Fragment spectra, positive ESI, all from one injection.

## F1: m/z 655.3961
strong (>30%): 321.182 [C20H26NaO2+] 339.193 [C20H28NaO3+]
medium (5-30%): 321.219 [C21H30NaO+] 322.185 340.197
Result: Ion formula probably C40H56NaO6+. Confidence 0.75. Elutes at 5.9 min.

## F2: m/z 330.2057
strong (>30%): 330.206 [precursor]
medium (5-30%): 107.086 [C8H11+] 121.101 [C9H13+] 202.122 [C13H16NO+] 252.186 284.201 [C19H26NO+ loss of CH2O2]
weak (<5%): 67.055 [C5H7+] 71.994 266.189 [C16H26O3+•] 267.198 [C19H25N+•]
Result: C20H28NO3+; most likely C20H27NO3 as [M+H]+. No structure assigned. Confidence 0.73. Elutes at 5.9 min.
Chance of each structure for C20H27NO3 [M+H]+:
  CC(C)c1ccc2c(c1)NC(=O)CC1C(C)(C(=O)O)CCCC21C (30%)
  CC(C)c1ccc2c(c1)C(=NO)CC1C(C)(C(=O)O)CCCC21C (14%)
  CC1(C(=O)O)CCCC2(C)C1CCC1(C)C3=C(CCC12)C(=O)N=C3 (in silico) (7%)
  something else (49%)

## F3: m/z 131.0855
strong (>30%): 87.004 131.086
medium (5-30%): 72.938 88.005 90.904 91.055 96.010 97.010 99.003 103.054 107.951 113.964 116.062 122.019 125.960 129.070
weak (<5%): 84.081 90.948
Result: Precursor loses C2H4 to 103.054. Low-mass fragments fit 129.070 C10H9+, 103.054 C8H7+, 91.055 C7H7+. Possible markers: 91.055 (benzyl or tropylium). Elutes at 5.9 min.

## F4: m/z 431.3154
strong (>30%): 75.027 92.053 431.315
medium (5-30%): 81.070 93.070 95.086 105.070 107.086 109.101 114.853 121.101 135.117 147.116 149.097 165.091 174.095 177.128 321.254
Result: Ion formula probably C27H43O4+. Elutes at 5.9 min.

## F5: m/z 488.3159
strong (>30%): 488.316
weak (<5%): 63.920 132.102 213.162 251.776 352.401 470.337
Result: Composition C27H47NNaO3S+; not identified further. This ion alone may not settle the call. Elutes at 5.9 min.

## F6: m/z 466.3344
strong (>30%): 75.027 [C3H7S+] 92.053 [C3H10NS+] 430.313 [C27H44NOS+ loss of 2 H2O]
medium (5-30%): 81.070 [C6H9+] 109.101 [C8H13+] 135.117 [C10H15+] 147.117 [C11H15+] 149.133 [C11H17+] 174.095 [C8H16NOS+] 189.165 [C14H21+] 213.165 [C16H21+] 215.179 [C16H23+] 239.179 [C18H23+] 243.210 321.256 339.267 431.315 448.325 [C27H46NO2S+ loss of H2O]
Result: Tentatively CSCCNC(=O)CCC(C)C1CCC2C3CCC4CC(O)CCC4(C)C3CC(O)C12C or a related isomer (C27H47NO3S, [M+H]+). Confidence 0.52. Elutes at 6.0 min.
Chance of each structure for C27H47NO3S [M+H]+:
  CSCCNC(=O)CCC(C)C1CCC2C3CCC4CC(O)CCC4(C)C3CC(O)C12C (25%)
  CSCCNC(=O)CCC(C)C1CCC2C3C(O)CC4CC(O)CCC4(C)C3CCC12C (19%)
  something else (56%)

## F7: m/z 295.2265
strong (>30%): 277.216 [C18H29O2+ loss of H2O] 295.226 [precursor]
medium (5-30%): 67.055 [C5H7+] 69.070 [C5H9+] 71.086 [C5H11+] 79.055 [C6H7+] 81.070 [C6H9+] 93.070 [C7H9+] 95.049 [C6H7O+] 95.086 [C7H11+] 99.081 [C6H11O+] 107.086 [C8H11+] 109.101 [C8H13+] 119.085 [C9H11+] 121.101 [C9H13+] 135.117 [C10H15+] 137.096 [C9H13O+] 151.112 [C10H15O+]
Result: C18H31O3+; most likely C18H30O3 as [M+H]+. No structure assigned. Likely class: Fatty Acyls. Confidence 0.96. Elutes at 6.0 min.

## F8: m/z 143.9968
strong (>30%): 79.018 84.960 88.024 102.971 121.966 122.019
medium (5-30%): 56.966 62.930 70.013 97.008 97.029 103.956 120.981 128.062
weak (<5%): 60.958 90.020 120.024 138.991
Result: Low-mass fragments fit 97.029 C5H5O2+, 79.018 C5H3O+. Elutes at 6.0 min.

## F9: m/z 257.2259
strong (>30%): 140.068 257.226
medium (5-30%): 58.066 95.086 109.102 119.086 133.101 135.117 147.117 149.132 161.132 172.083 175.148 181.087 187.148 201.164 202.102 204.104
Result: Composition C19H29+; not identified further. This scan alone may not settle the call. Much of the strong signal is not assigned to this ion. Elutes at 6.0 min.

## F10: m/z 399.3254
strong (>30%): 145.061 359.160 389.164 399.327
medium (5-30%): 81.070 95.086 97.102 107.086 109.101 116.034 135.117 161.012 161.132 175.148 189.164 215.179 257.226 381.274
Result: Composition C27H43O2+; not identified further. Elutes at 6.0 min.

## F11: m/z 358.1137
strong (>30%): 133.032 [C5H9O2S+]
medium (5-30%): 81.071 [C6H9+] 87.044 [C4H7O2+] 88.022 [C3H6NS+] 91.022 [C3H7OS+] 93.070 [C7H9+] 95.086 [C7H11+] 109.101 [C8H13+] 121.101 [C9H13+] 135.117 [C10H15+] 148.043 [C5H10NO2S+] 161.132 [C12H17+] 163.075 [C10H11O2+] 188.115 279.093 [C14H17NO3S+•] 310.111 [C15H20NO4S+ loss of CH4S] 316.198 358.111 [precursor]
Result: Ion formula probably C16H24NO4S2+. Confidence 0.54. Elutes at 6.1 min.

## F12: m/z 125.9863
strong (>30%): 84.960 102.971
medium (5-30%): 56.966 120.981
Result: Likely calcium adduct ion: CaC3H4NO2+. Confidence 0.65. Elutes at 6.1 min.

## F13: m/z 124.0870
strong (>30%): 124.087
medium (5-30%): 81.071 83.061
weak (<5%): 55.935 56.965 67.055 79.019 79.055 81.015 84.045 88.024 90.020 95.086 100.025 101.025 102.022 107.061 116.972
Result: Composition C6H10N3+; not identified further. This scan alone may not settle the call. Elutes at 6.1 min.

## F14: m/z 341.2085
strong (>30%): 323.198 [C20H28NaO2+ loss of H2O] 341.207 [precursor]
medium (5-30%): 76.040 324.202
weak (<5%): 57.071 [C4H9+] 69.071 [C5H9+] 83.086 [C6H11+] 128.119 155.925 255.182
Result: Tentatively (Ent-7alpha)-7-Hydroxy-8(14),15-pimaradien-19-oic acid, C=CC1(C)C=C2C(O)CC3C(C)(C(=O)O)CCCC3(C)C2CC1 or a related isomer (C20H30O3, [M+Na]+). Confidence 0.53. Elutes at 6.2 min.
Chance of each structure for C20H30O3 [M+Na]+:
  (Ent-7alpha)-7-Hydroxy-8(14),15-pimaradien-19-oic acid, C=CC1(C)C=C2C(O)CC3C(C)(C(=O)O)CCCC3(C)C2CC1 (44%)
  abieta-8,11,13-triene-7,15,18-triol, CC(C)(O)c1ccc2c(c1)C(O)CC1C(C)(CO)CCCC21C (3%)
  something else (53%)

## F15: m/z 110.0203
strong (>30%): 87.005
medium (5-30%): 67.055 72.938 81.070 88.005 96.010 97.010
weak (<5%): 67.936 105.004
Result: Unknown. Elutes at 6.2 min.

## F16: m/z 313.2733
strong (>30%): 145.101 [C11H13+] 185.096
medium (5-30%): 57.071 [C4H9+] 69.070 [C5H9+] 71.086 [C5H11+] 81.070 [C6H9+] 83.086 [C6H11+] 95.086 [C7H11+] 97.102 [C7H13+] 109.101 [C8H13+] 119.086 [C9H11+] 121.101 [C9H13+] 133.101 [C10H13+] 147.117 [C11H15+] 175.148 245.227 [C18H29+ loss of CH8O3] 253.194 263.236
Result: Likely the lipid FA 18:1;O methyl ester (C19H36O3, [M+H]+). Confidence 0.79. Elutes at 6.2 min.

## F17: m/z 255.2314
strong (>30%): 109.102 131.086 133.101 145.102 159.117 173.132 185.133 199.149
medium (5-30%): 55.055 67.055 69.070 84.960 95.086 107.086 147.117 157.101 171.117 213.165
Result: Composition C16H31O2+; not identified further. Elutes at 6.2 min.

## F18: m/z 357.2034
strong (>30%): 357.203 [precursor]
medium (5-30%): 69.071 [C5H9+] 81.070 [C6H9+] 83.086 [C6H11+] 95.086 [C7H11+] 109.101 [C8H13+] 119.086 [C9H11+] 133.100 135.117 [C10H15+] 147.116 [C11H15+] 149.132 [C11H17+] 161.131 191.104 [C10H16NaO2+] 249.188 261.182 [C15H26NaO2+ loss of C5H4O2] 329.172 [C18H26NaO4+ loss of C2H4]
weak (<5%): 67.055 [C5H7+] 121.101 [C9H13+]
Result: Ion formula probably C20H30NaO4+. This scan alone may not settle the call. Confidence 0.79. Elutes at 6.2 min.

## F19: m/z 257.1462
strong (>30%): 140.068 [C5H11NNaO2+]
medium (5-30%): 109.101 [C8H13+] 119.086 [C9H11+] 133.101 [C10H13+] 147.117 173.131 175.148 201.164 257.147 [precursor]
weak (<5%): 81.070 [C6H9+] 135.117 [C10H15+] 159.117 161.133
Result: Ion formula probably C10H22N2NaO4+. This scan alone may not settle the call. Confidence 0.70. Elutes at 6.2 min.

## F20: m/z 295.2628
strong (>30%): 55.055 [C4H7+] 67.055 [C5H7+] 69.071 [C5H9+] 81.070 [C6H9+] 83.086 [C6H11+] 95.086 [C7H11+] 97.102 [C7H13+] 107.086 [C8H11+] 109.101 [C8H13+] 119.086 [C9H11+] 121.101 [C9H13+] 123.117 [C9H15+] 133.101 [C10H13+] 135.117 [C10H15+] 147.117 [C11H15+] 149.132 [C11H17+] 245.226 [C18H29+ loss of CH6O2] 263.237 [C18H31O+ loss of CH4O]
Result: A weak lead: FA 18:1;O methyl ester, C19H36O3, [M+H-H2O]+. Confidence 0.66. Elutes at 6.3 min.

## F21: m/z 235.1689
strong (>30%): 235.169 [precursor]
medium (5-30%): 57.071 [C4H9+ from *C(C)(C)C] 179.106 [C11H15O2+ from *c1cc(C=O)cc(C(C)(C)C)c1O]
weak (<5%): 81.071 [C6H9+] 89.059 109.102 [C8H13+] 121.101 [C9H13+] 191.870
Result: [M+H]+ of C15H22O2, probably 3,5-Ditert-butyl-4-hydroxybenzaldehyde, CC(C)(C)c1cc(C=O)cc(C(C)(C)C)c1O. Confidence 0.86. Elutes at 6.3 min.
Chance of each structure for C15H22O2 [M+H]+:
  3,5-Ditert-butyl-4-hydroxybenzaldehyde, CC(C)(C)c1cc(C=O)cc(C(C)(C)C)c1O (86%)
  3,5-Di-tert-butylsalicylaldehyde, CC(C)(C)c1cc(C=O)c(O)c(C(C)(C)C)c1 (6%)
  something else (8%)

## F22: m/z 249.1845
strong (>30%): 193.122 [C12H17O2+ loss of C4H8] 249.185 [precursor]
medium (5-30%): 57.071 [C4H9+] 81.071 [C6H9+] 132.926
weak (<5%): 58.051
Result: C16H25O2+; most likely C16H24O2 as [M+H]+. No structure assigned. Confidence 0.88. Elutes at 6.3 min.
Chance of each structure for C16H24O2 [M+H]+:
  3',5'-Bis(tert-butyl)-4'-hydroxyacetophenone, CC(=O)c1cc(C(C)(C)C)c(O)c(C(C)(C)C)c1 (49%)
  1-(4-butoxyphenyl)-2-ethylbutan-1-one, CCCCOc1ccc(C(=O)C(CC)CC)cc1 (23%)
  4-tert-butyl-3-methoxy-2-(3-methylbut-2-enyl)phenol, COc1c(C(C)(C)C)ccc(O)c1CC=C(C)C (9%)
  something else (19%)

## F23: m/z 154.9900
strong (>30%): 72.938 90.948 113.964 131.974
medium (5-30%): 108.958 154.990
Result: Likely inorganic or metal-containing ion. Confidence 0.80. Elutes at 6.3 min.

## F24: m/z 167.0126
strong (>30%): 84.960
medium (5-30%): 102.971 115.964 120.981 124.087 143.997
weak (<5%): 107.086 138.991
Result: Likely inorganic or metal-containing ion. Confidence 0.80. Elutes at 6.3 min.

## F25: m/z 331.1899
strong (>30%): 331.190 [precursor]
medium (5-30%): 76.040 81.071 [C6H9+] 83.066 83.086 [C6H11+] 95.086 [C7H11+] 106.087 131.074 135.117 [C10H15+] 159.081 [C11H11O+] 177.091 [C11H13O2+] 203.106 [C13H15O2+] 267.174 [C19H23O+ loss of CH2O2 + H2O] 285.184
Result: Composition C20H27O4+; not identified further. Confidence 0.96. Elutes at 6.4 min.

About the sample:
Species: Rattus norvegicus
MS platform: Q Exactive
Run details: treatment: prebiotic diet (GOS and polydextrose); extract: methanol-water methanol-water (1:1); strain: Sprague Dawley; time: time point 2; method: C18 reverse phase, positive mode, Q Exactive; latitude and longitude as deposited: 42.06 N, 87.67 W; material: feces
Data set: ONR Primary - Stool and Plasma
